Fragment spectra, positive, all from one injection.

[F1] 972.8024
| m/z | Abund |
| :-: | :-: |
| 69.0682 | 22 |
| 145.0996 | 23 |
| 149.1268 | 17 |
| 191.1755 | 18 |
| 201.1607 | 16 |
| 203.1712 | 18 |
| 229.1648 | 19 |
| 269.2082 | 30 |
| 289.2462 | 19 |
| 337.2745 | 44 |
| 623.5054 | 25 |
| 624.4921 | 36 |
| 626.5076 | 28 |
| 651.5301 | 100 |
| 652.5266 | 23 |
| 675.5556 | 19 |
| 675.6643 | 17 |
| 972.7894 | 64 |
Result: The ion is C63H106NO6+. Observed at 596 s.

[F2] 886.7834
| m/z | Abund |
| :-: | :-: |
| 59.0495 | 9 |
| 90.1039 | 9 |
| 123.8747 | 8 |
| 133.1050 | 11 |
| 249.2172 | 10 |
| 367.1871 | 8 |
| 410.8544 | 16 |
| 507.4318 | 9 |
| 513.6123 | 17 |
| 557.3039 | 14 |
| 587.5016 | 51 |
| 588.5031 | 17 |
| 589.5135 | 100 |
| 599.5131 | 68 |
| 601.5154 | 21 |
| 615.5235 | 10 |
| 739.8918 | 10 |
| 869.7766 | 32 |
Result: Best ion formula, uncertain: C56H104NO6+. A better scan would help confirm this. Observed at 628 s.

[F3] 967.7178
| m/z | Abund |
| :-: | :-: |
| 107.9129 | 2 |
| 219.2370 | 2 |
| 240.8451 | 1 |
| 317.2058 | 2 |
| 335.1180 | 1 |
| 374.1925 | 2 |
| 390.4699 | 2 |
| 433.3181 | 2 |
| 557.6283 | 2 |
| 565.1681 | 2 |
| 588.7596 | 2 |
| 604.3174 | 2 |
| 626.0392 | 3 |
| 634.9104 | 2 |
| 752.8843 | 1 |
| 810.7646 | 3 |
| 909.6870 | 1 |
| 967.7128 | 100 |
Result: The ion is C61H100KO6+. This ion alone may not settle the call. Observed at 601 s.

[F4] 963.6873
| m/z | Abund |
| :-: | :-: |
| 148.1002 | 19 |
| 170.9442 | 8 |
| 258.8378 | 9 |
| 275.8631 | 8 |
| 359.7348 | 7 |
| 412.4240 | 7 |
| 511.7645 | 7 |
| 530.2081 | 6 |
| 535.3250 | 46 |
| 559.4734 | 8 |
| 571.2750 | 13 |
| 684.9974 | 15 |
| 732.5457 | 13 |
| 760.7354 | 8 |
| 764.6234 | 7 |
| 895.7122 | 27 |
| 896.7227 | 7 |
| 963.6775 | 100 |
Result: Best ion formula, uncertain: C61H96KO6+. This ion alone may not settle the call. Observed at 555 s.

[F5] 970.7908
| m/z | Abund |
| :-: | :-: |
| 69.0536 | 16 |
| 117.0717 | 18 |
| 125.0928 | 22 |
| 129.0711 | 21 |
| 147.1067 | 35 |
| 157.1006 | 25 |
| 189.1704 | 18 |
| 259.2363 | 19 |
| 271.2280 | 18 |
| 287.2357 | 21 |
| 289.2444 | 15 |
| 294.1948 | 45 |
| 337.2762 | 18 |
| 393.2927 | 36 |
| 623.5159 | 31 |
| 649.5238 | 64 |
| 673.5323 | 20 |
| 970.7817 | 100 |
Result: Best ion formula, uncertain: C63H104NO6+. Observed at 575 s.

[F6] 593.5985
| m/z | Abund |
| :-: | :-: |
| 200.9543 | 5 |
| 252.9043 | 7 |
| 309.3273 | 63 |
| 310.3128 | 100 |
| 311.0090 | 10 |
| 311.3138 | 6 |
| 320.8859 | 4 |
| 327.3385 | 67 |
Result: The ion is C38H77N2O2+. A better scan would help confirm this. Observed at 497 s.

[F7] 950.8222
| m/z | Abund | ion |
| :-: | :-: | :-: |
| 97.0966 | 18 |  |
| 119.0845 | 24 | C9H11+ |
| 137.1343 | 12 |  |
| 285.2154 | 22 |  |
| 287.2350 | 51 | C20H31O+ |
| 289.2553 | 23 |  |
| 295.2517 | 15 |  |
| 341.3034 | 30 | C21H41O3+ |
| 418.1735 | 15 |  |
| 575.4807 | 26 | C40H63O2+ |
| 603.5358 | 25 | C42H69NO+• |
| 604.5530 | 12 | C43H72O+• |
| 627.5345 | 30 | C41H71O4+ |
| 629.5475 | 100 | C41H73O4+ |
| 649.5176 | 46 | C43H69O4+ |
| 650.5307 | 13 | C39H72NO6+ |
| 933.8024 | 23 |  |
| 950.8154 | 46 | C61H108NO6+ precursor |
Result: Best ion formula, uncertain: C61H108NO6+. Estimated probability 0.74. Observed at 639 s.

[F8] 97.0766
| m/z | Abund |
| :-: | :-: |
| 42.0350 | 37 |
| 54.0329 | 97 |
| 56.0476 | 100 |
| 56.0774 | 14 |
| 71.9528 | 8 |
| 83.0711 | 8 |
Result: Best ion formula, uncertain: C5H9N2+. Observed at 524 s.

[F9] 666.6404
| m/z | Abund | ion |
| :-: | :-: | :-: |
| 95.0897 | 10 |  |
| 97.0995 | 5 |  |
| 224.2455 | 7 |  |
| 252.2703 | 20 |  |
| 264.2681 | 100 | C18H34N+ |
| 265.2581 | 4 |  |
| 275.9967 | 6 |  |
| 280.2879 | 12 |  |
| 282.2838 | 6 |  |
| 310.2978 | 4 |  |
| 618.6056 | 8 |  |
| 630.6218 | 18 |  |
| 641.2374 | 5 |  |
| 648.6223 | 6 |  |
Result: A weak lead: Cer 42:1;O3, C42H83NO4, [M+H]+. A better scan would help confirm this. Estimated probability 0.69. Observed at 488 s.

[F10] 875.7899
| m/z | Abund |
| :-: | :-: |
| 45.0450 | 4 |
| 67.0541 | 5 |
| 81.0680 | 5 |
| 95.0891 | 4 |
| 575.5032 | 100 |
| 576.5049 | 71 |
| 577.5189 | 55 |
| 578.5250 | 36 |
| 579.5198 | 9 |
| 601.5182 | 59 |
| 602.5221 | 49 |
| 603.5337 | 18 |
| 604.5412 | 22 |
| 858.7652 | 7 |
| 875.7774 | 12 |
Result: Best ion formula, uncertain: C55H104NO6+. Observed at 634 s.

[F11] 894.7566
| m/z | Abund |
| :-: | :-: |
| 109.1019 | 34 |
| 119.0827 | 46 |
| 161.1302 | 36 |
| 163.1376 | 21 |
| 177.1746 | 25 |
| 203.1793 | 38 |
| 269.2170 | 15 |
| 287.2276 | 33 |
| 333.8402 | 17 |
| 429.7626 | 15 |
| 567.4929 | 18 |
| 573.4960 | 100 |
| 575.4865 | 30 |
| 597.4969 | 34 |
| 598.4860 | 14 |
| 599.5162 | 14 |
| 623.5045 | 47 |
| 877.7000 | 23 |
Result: The ion is C57H100NO6+. Observed at 584 s.

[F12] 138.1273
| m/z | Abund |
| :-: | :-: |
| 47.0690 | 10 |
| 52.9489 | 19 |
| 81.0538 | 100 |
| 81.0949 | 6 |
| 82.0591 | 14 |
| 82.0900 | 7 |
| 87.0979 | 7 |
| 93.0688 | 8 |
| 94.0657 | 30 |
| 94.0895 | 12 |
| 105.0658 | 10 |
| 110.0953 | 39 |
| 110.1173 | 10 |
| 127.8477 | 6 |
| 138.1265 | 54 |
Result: Mass differences fit C2H4 to 110.0953. By mass alone: 110.0953 C7H12N+. Observed at 513 s.

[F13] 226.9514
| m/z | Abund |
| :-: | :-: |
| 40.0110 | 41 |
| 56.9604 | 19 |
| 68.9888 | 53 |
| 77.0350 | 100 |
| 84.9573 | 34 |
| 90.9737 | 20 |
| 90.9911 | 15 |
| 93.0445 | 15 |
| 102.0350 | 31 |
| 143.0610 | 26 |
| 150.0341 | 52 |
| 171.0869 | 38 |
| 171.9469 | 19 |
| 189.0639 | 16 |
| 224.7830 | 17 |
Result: No annotation. Observed at 478 s.

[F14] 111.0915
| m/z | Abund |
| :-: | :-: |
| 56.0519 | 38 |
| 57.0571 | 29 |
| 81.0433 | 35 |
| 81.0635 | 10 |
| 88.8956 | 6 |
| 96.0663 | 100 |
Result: Best ion formula, uncertain: C6H11N2+. A better scan would help confirm this. Much of the strong signal is not assigned to this ion. Observed at 506 s.

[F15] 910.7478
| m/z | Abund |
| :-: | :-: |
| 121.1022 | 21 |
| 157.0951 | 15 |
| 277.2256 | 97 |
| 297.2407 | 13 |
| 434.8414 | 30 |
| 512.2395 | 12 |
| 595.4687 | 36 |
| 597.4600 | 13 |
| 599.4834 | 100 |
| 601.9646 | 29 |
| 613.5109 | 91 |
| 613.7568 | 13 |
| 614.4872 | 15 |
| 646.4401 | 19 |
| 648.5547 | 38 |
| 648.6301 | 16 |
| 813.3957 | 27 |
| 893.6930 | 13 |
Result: Best ion formula, uncertain: C57H100NO7+. A better scan would help confirm this. Observed at 496 s.

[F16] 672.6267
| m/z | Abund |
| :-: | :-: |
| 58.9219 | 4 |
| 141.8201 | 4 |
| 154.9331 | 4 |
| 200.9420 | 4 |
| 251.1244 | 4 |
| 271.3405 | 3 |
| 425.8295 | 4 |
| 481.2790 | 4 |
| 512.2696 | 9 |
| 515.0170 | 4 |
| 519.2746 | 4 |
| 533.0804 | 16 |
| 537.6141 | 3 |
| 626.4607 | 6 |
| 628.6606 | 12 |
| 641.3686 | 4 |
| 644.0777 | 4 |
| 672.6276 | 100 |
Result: Best ion formula, uncertain: C42H83NNaO3+. This ion alone may not settle the call. Observed at 511 s.

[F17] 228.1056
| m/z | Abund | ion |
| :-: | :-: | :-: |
| 85.0630 | 21 |  |
| 85.9632 | 12 |  |
| 85.9852 | 6 |  |
| 93.0577 | 5 |  |
| 106.0651 | 100 | C7H8N+ |
| 108.1409 | 10 |  |
| 120.9582 | 5 |  |
| 168.0565 | 14 |  |
| 181.0188 | 7 |  |
| 186.0520 | 19 |  |
| 201.2432 | 5 |  |
| 208.7682 | 6 |  |
| 211.9591 | 8 |  |
| 228.1072 | 44 |  |
Result: Ion C11H18NO2S+, likely [M+H]+ of C11H17NO2S; structure open. A better scan would help confirm this. Estimated probability 0.70. Observed at 517 s.
Possible structures for C11H17NO2S [M+H]+ (probability): N-(2-propan-2-ylsulfonylethyl)aniline, CC(C)S(=O)(=O)CCNc1ccccc1: 11%; something else: 89%

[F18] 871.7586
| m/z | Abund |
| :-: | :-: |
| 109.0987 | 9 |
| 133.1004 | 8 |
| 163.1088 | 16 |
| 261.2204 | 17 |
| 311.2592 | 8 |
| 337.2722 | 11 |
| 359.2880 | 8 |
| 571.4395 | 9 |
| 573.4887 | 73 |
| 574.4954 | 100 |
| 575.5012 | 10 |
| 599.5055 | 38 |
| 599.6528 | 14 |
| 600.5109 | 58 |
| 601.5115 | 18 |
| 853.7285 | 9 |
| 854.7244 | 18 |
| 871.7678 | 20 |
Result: Best ion formula, uncertain: C55H100NO6+. Observed at 587 s.

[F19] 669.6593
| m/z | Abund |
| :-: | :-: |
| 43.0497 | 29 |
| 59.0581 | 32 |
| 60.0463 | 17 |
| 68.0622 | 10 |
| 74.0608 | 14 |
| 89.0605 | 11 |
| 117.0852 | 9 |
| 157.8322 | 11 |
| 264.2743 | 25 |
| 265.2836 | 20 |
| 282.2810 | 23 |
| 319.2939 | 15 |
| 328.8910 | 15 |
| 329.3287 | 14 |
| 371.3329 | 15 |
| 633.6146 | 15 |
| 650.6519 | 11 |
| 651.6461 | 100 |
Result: The ion is C42H86NO4+. What was isolated is the M+1 isotope of that ion. Observed at 486 s.

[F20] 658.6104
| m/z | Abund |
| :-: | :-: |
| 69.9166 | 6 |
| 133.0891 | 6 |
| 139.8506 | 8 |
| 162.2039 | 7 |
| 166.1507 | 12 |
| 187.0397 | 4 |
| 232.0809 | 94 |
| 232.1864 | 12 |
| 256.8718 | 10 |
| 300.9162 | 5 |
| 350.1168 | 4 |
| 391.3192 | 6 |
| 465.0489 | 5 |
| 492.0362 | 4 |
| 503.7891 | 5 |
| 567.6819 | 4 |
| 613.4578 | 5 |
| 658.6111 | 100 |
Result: Best ion formula, uncertain: C41H81NNaO3+. This ion alone may not settle the call. Much of the strong signal is not assigned to this ion. Observed at 491 s.

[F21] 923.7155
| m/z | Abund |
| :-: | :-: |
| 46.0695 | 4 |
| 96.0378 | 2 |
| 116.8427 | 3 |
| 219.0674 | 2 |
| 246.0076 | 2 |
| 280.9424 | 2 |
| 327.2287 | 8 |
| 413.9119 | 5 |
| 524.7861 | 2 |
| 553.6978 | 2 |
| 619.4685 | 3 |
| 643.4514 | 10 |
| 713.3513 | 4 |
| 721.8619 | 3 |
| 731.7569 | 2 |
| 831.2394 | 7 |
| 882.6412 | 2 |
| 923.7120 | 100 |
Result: Best ion formula, uncertain: C59H96NaO6+. This ion alone may not settle the call. Observed at 561 s.

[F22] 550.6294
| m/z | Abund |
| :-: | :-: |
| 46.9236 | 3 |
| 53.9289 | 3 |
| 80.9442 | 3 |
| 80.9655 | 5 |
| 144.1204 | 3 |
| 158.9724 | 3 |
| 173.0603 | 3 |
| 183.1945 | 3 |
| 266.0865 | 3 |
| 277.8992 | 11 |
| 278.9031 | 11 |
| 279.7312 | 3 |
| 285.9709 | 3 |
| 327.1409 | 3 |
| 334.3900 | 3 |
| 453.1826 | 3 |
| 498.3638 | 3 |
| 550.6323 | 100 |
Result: Reads as inorganic or metal-containing ion. Estimated probability 0.65. Observed at 475 s.

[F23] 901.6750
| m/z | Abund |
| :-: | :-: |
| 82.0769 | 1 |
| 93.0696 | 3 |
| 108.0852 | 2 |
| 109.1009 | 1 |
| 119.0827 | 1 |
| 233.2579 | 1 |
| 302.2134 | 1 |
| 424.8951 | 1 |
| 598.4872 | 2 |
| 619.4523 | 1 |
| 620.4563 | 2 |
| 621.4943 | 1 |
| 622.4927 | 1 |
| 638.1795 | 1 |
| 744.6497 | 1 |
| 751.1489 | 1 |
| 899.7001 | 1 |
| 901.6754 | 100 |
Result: By mass alone: 109.1009 C8H13+, 93.0696 C7H9+. Observed at 569 s.

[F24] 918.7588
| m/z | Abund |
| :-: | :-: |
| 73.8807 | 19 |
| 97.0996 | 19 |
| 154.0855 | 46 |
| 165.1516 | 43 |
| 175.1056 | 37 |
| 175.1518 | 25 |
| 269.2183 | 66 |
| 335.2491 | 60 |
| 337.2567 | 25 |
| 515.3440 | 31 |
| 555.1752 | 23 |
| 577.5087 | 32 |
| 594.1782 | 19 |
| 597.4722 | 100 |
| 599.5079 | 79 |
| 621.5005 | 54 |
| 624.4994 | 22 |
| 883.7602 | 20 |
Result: Best ion formula, uncertain: C59H100NO6+. Observed at 563 s.

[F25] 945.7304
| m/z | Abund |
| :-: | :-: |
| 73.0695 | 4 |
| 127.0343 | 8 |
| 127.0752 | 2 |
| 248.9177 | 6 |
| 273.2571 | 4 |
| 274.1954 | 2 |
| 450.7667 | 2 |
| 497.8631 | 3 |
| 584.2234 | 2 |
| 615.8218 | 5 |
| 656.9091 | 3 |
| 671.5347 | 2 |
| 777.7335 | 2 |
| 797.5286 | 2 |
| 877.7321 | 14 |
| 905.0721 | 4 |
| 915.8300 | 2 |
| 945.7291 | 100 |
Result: The ion is C59H102KO6+. This ion alone may not settle the call. Observed at 630 s.

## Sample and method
Sample origin: Canis lupus familiaris
Method: LC-QTOF CSH column, positive mode, MS/MS
Material: ileum contents (pooled)
Project: Metabolomics Workbench ST000328 - GNPS - Primary metabolites at different points along dog gastrointestinal tract (CSH chromatography)
